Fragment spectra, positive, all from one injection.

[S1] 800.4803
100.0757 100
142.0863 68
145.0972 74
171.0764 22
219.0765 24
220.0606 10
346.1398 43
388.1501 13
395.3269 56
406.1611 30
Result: Best ion formula, uncertain: C42H66N5O10+. Estimated probability 0.80. RT 8.4 min.
Peak assignments: 100.0757: C5H10NO+ | 142.0863: C7H12NO2+ | 145.0972: C6H13N2O2+ | 171.0764: C7H11N2O3+ | 219.0765: C11H11N2O3+ | 346.1398: C17H20N3O5+ | 388.1501: C19H22N3O6+ | 395.3269: C23H43N2O3+

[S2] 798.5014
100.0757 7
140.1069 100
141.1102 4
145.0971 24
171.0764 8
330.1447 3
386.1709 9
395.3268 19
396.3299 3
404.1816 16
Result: Best ion formula, uncertain: C43H68N5O9+. A better scan would help confirm this. Estimated probability 0.79. RT 8.5 min.
Peak assignments: 100.0757: C5H10NO+ | 140.1069: C8H14NO+ | 145.0971: C6H13N2O2+ | 171.0764: C7H11N2O3+ | 386.1709: C20H24N3O5+ | 395.3268: C23H43N2O3+ | 404.1816: C20H26N3O6+

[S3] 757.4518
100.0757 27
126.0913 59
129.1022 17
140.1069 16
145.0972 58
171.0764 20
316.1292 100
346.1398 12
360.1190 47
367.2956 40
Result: Fragments with one fitting formula: 171.0764 C7H11N2O3+, 145.0972 C6H13N2O2+. RT 8.1 min.

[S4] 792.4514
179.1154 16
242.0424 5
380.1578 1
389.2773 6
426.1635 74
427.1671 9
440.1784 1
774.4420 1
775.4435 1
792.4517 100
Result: Ion C41H63N5NaO9+, likely [M+Na]+ of C41H63N5O9; structure open. A better scan would help confirm this. Estimated probability 0.73. RT 8.2 min.
Peak assignments: 179.1154: C8H16N2NaO+ | 792.4517: precursor

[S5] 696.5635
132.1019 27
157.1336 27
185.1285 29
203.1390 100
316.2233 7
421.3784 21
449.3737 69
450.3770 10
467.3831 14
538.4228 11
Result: Fragments with one fitting formula: 157.1336 C8H17N2O+, 132.1019 C6H14NO2+. RT 8.7 min.

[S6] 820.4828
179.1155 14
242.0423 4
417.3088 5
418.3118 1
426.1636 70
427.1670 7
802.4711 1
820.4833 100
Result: Ion C43H67N5NaO9+, likely [M+Na]+ of C43H67N5O9; structure open. This ion alone may not settle the call. Estimated probability 0.74. RT 8.5 min.
Peak assignments: 179.1155: C8H16N2NaO+ | 242.0423: C11H9NNaO4+ | 820.4833: precursor

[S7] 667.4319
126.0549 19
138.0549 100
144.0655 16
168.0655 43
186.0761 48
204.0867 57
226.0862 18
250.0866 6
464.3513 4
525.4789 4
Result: Best ion formula, uncertain: C39H59N2O7+. Estimated probability 0.78. RT 8.1 min.
Peak assignments: 126.0549: C6H8NO2+ | 138.0549: C7H8NO2+ | 144.0655: C6H10NO3+ | 168.0655: C8H10NO3+ | 186.0761: C8H12NO4+ | 204.0867: C8H14NO5+ | 226.0862: C14H12NO2+ | 250.0866: C16H12NO2+ | 464.3513: C31H46NO2+

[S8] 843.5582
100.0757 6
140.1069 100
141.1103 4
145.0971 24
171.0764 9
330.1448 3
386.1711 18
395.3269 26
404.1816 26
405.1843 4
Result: Fragments with one fitting formula: 171.0764 C7H11N2O3+, 145.0971 C6H13N2O2+. RT 8.5 min.

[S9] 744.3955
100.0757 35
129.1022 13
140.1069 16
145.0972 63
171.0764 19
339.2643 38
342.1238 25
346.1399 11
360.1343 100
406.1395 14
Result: Fragments with one fitting formula: 171.0764 C7H11N2O3+, 145.0972 C6H13N2O2+. RT 8.2 min.

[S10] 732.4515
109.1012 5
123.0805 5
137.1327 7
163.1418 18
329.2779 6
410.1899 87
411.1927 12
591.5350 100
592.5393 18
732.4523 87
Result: Fragments with one fitting formula: 137.1327 C10H17+, 109.1012 C8H13+. RT 8.0 min.

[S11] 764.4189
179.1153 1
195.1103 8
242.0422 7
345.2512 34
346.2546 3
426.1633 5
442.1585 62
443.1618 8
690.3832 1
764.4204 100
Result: Best ion formula, uncertain: C39H59N5NaO9+. This ion alone may not settle the call. Estimated probability 0.71. RT 8.0 min.
Peak assignments: 195.1103: C8H16N2NaO2+ | 242.0422: C11H9NNaO4+ | 764.4204: precursor

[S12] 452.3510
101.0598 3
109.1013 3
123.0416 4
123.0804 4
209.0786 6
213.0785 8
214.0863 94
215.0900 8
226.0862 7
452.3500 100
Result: Best ion formula, uncertain: C30H46NO2+. Estimated probability 0.57. RT 8.2 min.
Peak assignments: 123.0804: C8H11O+ | 214.0863: C13H12NO2+ | 226.0862: C14H12NO2+ | 452.3500: precursor

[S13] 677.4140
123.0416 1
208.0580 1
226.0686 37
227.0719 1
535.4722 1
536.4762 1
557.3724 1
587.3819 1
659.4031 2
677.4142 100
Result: Best ion formula, uncertain: C38H58N2NaO7+. This ion alone may not settle the call. Estimated probability 0.74. RT 8.2 min.
Peak assignments: 226.0686: C8H13NNaO5+ | 659.4031: C38H56N2NaO6+ (loss of H2O) | 677.4142: precursor

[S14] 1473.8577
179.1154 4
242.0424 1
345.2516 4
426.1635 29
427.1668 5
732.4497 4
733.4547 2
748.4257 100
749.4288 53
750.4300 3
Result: Best ion formula, uncertain: C78H118N10NaO16+. This ion alone may not settle the call. Much of the strong signal is not assigned to this ion. RT 7.9 min.

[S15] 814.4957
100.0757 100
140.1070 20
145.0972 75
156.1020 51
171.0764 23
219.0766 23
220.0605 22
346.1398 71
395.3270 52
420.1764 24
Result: Best ion formula, uncertain: C43H68N5O10+. Estimated probability 0.58. RT 8.5 min.
Chance of each structure for C43H67N5O10 [M+H]+: 0.32 Nocardimicin F, CCCCCCCCCCCCCCCC(OC(=O)C(CCCCN(O)C(C)=O)NC(=O)c1coc(-c2ccccc2O)n1)C(C)C(=O)NC1CCCCN(O)C1=O | 0.05 CCCCCCCCC=CCCCCCC(=O)N(O)CCCCC(NC(=O)C1(C)COC(c2ccccc2O)=N1)C(=O)OC(C)CC(=O)NC1CCCCN(O)C1=O | 0.63 not listed
Peak assignments: 100.0757: C5H10NO+ | 140.1070: C8H14NO+ | 145.0972: C6H13N2O2+ | 156.1020: C8H14NO2+ | 171.0764: C7H11N2O3+ | 219.0766: C11H11N2O3+ | 220.0605: C11H10NO4+ | 346.1398: C17H20N3O5+ | 395.3270: C23H43N2O3+

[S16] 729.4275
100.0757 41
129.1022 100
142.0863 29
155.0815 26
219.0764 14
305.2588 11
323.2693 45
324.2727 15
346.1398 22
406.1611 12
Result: Fragments with one fitting formula: 142.0863 C7H12NO2+. RT 7.9 min.

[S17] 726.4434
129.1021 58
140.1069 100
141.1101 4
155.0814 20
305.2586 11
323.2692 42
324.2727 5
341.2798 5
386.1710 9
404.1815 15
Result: Ion C39H60N5O8+, likely [M+H]+ of C39H59N5O8; structure open. A better scan would help confirm this. Estimated probability 0.77. RT 7.9 min.
Peak assignments: 129.1021: C6H13N2O+ | 140.1069: C8H14NO+ | 155.0814: C7H11N2O2+ | 305.2586: C19H33N2O+ | 323.2692: C19H35N2O2+ | 341.2798: C19H37N2O3+ | 386.1710: C20H24N3O5+ | 404.1815: C20H26N3O6+

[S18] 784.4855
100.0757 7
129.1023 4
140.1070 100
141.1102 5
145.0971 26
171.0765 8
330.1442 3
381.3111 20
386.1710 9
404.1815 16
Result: Best ion formula, uncertain: C42H66N5O9+. Class: Carboxylic acids and derivatives. A better scan would help confirm this. Estimated probability 0.75. RT 8.3 min.
Peak assignments: 100.0757: C5H10NO+ | 140.1070: C8H14NO+ | 145.0971: C6H13N2O2+ | 171.0765: C7H11N2O3+ | 381.3111: C22H41N2O3+ | 386.1710: C20H24N3O5+ | 404.1815: C20H26N3O6+

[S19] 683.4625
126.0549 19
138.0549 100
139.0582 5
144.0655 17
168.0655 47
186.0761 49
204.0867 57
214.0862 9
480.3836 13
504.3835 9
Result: The ion is C36H69NaO8P+. This ion alone may not settle the call. Much of the strong signal is not assigned to this ion. RT 8.5 min.

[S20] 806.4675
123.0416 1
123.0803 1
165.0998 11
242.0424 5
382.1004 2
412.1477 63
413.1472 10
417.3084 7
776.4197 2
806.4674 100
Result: Best ion formula, uncertain: C42H65N5NaO9+. Class: Carboxylic acids and derivatives. This ion alone may not settle the call. Estimated probability 0.72. RT 8.4 min.
Peak assignments: 165.0998: C7H14N2NaO+ | 806.4674: precursor

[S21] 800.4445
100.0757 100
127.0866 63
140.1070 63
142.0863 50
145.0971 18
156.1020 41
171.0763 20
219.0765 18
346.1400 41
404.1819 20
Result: Fragments with one fitting formula: 171.0763 C7H11N2O3+, 156.1020 C8H14NO2+, 145.0971 C6H13N2O2+, 142.0863 C7H12NO2+. RT 8.0 min.

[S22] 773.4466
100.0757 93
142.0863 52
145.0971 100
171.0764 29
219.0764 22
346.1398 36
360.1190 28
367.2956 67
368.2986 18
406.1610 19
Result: Fragments with one fitting formula: 171.0764 C7H11N2O3+, 145.0971 C6H13N2O2+, 142.0863 C7H12NO2+. RT 8.1 min.

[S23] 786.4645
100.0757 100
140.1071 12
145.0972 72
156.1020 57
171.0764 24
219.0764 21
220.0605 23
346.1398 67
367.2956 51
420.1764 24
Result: Best ion formula, uncertain: C41H64N5O10+. Estimated probability 0.61. RT 8.2 min.
Chance of each structure for C41H63N5O10 [M+H]+: 0.32 Nocardimicin D, CCCCCCCCCCCCCC(OC(=O)C(CCCCN(O)C(C)=O)NC(=O)c1coc(-c2ccccc2O)n1)C(C)C(=O)NC1CCCCN(O)C1=O | 0.04 CCCCCCCCCCCC(OC(=O)C(CCCCCN(O)C(C)=O)NC(=O)c1nc(-c2ccccc2O)oc1C)C(C)C(=O)NC1CCCCN(O)C1=O (in silico) | 0.64 not listed
Peak assignments: 100.0757: C5H10NO+ | 140.1071: C8H14NO+ | 145.0972: C6H13N2O2+ | 156.1020: C8H14NO2+ | 171.0764: C7H11N2O3+ | 219.0764: C11H11N2O3+ | 220.0605: C11H10NO4+ | 346.1398: C17H20N3O5+ | 367.2956: C21H39N2O3+

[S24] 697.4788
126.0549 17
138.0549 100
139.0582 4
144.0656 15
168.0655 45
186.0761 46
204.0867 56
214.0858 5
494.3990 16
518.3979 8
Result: Best ion formula, uncertain: C37H71NaO8P+. This ion alone may not settle the call. Much of the strong signal is not assigned to this ion. RT 8.6 min.

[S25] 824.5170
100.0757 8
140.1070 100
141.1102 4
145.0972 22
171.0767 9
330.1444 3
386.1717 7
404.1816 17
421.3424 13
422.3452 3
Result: Best ion formula, uncertain: C45H70N5O9+. Estimated probability 0.77. RT 8.6 min.
Peak assignments: 100.0757: C5H10NO+ | 140.1070: C8H14NO+ | 145.0972: C6H13N2O2+ | 171.0767: C7H11N2O3+ | 386.1717: C20H24N3O5+ | 404.1816: C20H26N3O6+ | 421.3424: C25H45N2O3+

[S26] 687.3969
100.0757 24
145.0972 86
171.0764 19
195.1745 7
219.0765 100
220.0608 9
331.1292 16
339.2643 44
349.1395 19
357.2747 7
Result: Fragments with one fitting formula: 171.0764 C7H11N2O3+, 145.0972 C6H13N2O2+. RT 7.8 min.

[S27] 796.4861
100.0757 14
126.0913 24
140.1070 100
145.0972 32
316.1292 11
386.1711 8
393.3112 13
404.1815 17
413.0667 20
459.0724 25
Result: Best ion formula, uncertain: C43H66N5O9+. A better scan would help confirm this. Estimated probability 0.73. RT 8.3 min.
Peak assignments: 100.0757: C5H10NO+ | 126.0913: C7H12NO+ | 140.1070: C8H14NO+ | 145.0972: C6H13N2O2+ | 316.1292: C16H18N3O4+ | 386.1711: C20H24N3O5+ | 393.3112: C23H41N2O3+ | 404.1815: C20H26N3O6+

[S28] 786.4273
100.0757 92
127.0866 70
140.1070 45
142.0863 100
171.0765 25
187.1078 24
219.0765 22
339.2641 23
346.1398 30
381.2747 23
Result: Fragments with one fitting formula: 171.0765 C7H11N2O3+, 142.0863 C7H12NO2+. RT 7.9 min.

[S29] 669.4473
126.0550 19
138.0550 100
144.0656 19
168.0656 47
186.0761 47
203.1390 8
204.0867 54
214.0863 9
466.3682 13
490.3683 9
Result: Best ion formula, uncertain: C39H61N2O7+. Estimated probability 0.83. RT 8.4 min.
Peak assignments: 126.0550: C6H8NO2+ | 138.0550: C7H8NO2+ | 144.0656: C6H10NO3+ | 168.0656: C8H10NO3+ | 186.0761: C8H12NO4+ | 203.1390: C9H19N2O3+ | 204.0867: C8H14NO5+ | 214.0863: C13H12NO2+ | 466.3682: C31H48NO2+ | 490.3683: C33H48NO2+

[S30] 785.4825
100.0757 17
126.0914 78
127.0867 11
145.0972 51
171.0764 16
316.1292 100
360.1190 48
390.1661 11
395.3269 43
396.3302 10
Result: Fragments with one fitting formula: 171.0764 C7H11N2O3+, 145.0972 C6H13N2O2+, 127.0867 C6H11N2O+, 126.0914 C7H12NO+. RT 8.4 min.

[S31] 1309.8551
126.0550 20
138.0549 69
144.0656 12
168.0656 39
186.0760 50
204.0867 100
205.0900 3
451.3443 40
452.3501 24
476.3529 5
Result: Fragments with one fitting formula: 144.0656 C6H10NO3+, 126.0550 C6H8NO2+. RT 8.2 min.

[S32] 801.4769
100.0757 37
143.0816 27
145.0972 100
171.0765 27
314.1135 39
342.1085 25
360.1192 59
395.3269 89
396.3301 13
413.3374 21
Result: Fragments with one fitting formula: 171.0765 C7H11N2O3+, 145.0972 C6H13N2O2+, 143.0816 C6H11N2O2+, 100.0757 C5H10NO+. RT 8.4 min.

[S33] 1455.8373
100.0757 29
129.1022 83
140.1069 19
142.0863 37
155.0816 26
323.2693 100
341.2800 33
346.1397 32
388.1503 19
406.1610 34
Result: Best ion formula, uncertain: C76H115N10O18+. This ion alone may not settle the call. Estimated probability 0.73. RT 7.8 min.
Peak assignments: 100.0757: C5H10NO+ | 129.1022: C6H13N2O+ | 140.1069: C8H14NO+ | 142.0863: C7H12NO2+ | 155.0816: C7H11N2O2+ | 323.2693: C19H35N2O2+ | 341.2800: C19H37N2O3+

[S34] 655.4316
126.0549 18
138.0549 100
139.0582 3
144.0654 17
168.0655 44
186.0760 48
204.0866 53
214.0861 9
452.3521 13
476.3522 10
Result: Best ion formula, uncertain: C38H59N2O7+. Estimated probability 0.76. RT 8.2 min.
Peak assignments: 126.0549: C6H8NO2+ | 138.0549: C7H8NO2+ | 144.0654: C6H10NO3+ | 168.0655: C8H10NO3+ | 186.0760: C8H12NO4+ | 204.0866: C8H14NO5+ | 214.0861: C13H12NO2+ | 452.3521: C30H46NO2+ | 476.3522: C32H46NO2+

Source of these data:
Organism or sample type: Streptomyces sp.
Acquired on: Q Exactive
Time: 14 days
Method: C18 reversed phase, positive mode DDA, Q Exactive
Material: culture extract
Extract: methanol
Medium: ISP-2 agar
Dataset: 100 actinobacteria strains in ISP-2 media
Tags: Streptomyces, Natural Products, Actinobacteria
